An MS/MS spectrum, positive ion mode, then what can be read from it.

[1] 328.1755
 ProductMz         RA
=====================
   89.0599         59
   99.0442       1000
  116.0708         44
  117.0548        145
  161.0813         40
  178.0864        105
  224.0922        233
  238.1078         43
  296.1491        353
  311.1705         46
Low-mass fragments fit 117.0548 C5H9O3+, 99.0442 C5H7O2+, 89.0599 C4H9O2+. Eluted at 3.3 min.

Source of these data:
Organism listed for the study: Pseudonitzschia
Acquired on: Q-Exactive
Preparation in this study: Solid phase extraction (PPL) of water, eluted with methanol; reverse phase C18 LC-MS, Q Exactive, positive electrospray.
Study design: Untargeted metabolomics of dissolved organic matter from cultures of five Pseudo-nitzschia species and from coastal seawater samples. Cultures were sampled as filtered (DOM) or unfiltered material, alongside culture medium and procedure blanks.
This injection: material: coastal seawater dissolved organic matter; setting: coastal seawater site; extract: unfiltered
Title: Pseudonitzschia Metabolomes
Repository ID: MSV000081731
